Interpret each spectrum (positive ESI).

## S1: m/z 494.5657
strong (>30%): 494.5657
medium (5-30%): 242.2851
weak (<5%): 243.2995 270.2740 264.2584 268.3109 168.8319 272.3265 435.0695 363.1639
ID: Tentative composition C34H72N+. tR 10.0 min.

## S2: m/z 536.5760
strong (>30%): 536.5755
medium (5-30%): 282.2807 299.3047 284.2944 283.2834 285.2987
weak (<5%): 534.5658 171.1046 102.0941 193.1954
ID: Tentative composition C36H74NO+. This scan alone may not settle the call. Confidence 0.76. tR 10.1 min.
Peak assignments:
- 536.5755 C36H74NO+ (precursor)
- 284.2944 C18H38NO+
- 282.2807 C18H36NO+
- 193.1954 C14H25+

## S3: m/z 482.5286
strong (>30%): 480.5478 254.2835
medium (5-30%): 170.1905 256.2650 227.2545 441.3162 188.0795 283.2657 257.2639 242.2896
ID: Small ions: 170.1905 C11H24N+. tR 10.4 min.

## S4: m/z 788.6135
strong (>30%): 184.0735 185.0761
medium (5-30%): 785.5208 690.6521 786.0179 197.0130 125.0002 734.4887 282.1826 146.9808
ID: Ion C44H87NO8P+, likely [M+H]+ of C44H86NO8P; structure open. Likely class: Glycerophospholipids. Confidence 0.74. tR 10.5 min.
Peak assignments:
- 282.1826 C12H29NO4P+
- 184.0735 C5H15NO4P+
- 125.0002 C2H6O4P+

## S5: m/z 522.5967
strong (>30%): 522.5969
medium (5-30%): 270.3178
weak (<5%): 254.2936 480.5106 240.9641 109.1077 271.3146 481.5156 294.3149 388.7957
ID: Tentative composition C36H76N+. tR 10.5 min.

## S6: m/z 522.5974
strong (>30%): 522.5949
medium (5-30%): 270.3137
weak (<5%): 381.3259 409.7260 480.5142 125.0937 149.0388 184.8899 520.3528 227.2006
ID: Tentative composition C36H76N+. tR 11.0 min.

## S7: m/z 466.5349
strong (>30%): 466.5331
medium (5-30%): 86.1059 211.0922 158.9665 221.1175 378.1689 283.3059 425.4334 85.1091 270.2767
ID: Tentative composition C32H68N+. tR 11.2 min.

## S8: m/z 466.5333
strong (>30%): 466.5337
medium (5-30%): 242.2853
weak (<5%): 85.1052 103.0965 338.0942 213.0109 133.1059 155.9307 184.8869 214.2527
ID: Tentative composition C32H68N+. tR 11.7 min.

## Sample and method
Instrument: maXis
Sample metadata: run type: blank
Data set: CF Strains ASM Media
Tags: Cystic Fibrosis, isolates, pathogen
